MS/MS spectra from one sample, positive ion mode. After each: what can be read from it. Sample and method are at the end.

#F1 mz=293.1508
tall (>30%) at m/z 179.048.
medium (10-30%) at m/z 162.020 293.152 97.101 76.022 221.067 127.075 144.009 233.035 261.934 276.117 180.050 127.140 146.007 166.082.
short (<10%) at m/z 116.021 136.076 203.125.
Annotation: Tentatively S-(1-hydroxy-3-methylhexan-3-yl)-cysteinylglycine, CCCC(C)(CCO)SCC(N)C(=O)NCC(=O)O or a related isomer (C12H24N2O4S, [M+H]+). A better scan would help confirm this. Eluted at 2.2 min.
Fragment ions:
m/z 293.152 precursor
m/z 179.048 C5H11N2O3S+
m/z 136.076 C8H10NO+
m/z 127.075 C7H11O2+
m/z 97.101 C7H13+
m/z 76.022 C2H6NS+
Candidates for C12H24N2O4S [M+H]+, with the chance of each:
S-(1-hydroxy-3-methylhexan-3-yl)-cysteinylglycine, CCCC(C)(CCO)SCC(N)C(=O)NCC(=O)O (0.60)
something else (0.40)

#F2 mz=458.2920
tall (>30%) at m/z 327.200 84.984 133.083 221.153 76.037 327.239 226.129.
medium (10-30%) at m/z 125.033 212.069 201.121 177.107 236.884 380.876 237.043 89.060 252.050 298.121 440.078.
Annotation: Fragments with one fitting formula: 89.060 C4H9O2+. Eluted at 2.4 min.

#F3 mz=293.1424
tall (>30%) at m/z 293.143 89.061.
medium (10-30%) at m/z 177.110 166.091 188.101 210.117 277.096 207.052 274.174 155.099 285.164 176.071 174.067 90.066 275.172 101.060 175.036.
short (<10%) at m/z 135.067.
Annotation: Fragments with one fitting formula: 89.061 C4H9O2+. Eluted at 2.9 min.

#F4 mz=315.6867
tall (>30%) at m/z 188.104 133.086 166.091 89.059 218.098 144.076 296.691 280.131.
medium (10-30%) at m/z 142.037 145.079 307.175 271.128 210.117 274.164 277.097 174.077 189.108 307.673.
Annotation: Fragments with one fitting formula: 89.059 C4H9O2+. Eluted at 3.0 min.

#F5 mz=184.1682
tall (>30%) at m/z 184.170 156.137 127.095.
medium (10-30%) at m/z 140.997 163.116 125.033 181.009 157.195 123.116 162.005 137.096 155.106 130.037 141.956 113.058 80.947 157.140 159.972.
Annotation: Neutral losses: C2H4 to 156.137. Eluted at 3.3 min.

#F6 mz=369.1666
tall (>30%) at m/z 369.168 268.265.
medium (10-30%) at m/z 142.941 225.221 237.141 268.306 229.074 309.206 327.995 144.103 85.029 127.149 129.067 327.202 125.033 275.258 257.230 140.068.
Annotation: Fragments with one fitting formula: 127.149 C9H19+, 85.029 C4H5O2+. Eluted at 5.7 min.

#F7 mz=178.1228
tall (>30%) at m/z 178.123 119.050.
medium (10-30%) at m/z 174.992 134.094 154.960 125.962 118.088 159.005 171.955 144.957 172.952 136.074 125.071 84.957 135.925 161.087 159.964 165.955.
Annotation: Ion formula probably C11H16NO+. Much of the strong signal is not assigned to this ion. Eluted at 10.0 min.

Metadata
Organism or sample type: Homo sapiens
MS platform: maXis
Sample metadata: method: C18 positive ESI, maXis Q-TOF; treatment: common beauty products applied; time: week 4; clinical group: healthy; material: skin swab, Armpit
Data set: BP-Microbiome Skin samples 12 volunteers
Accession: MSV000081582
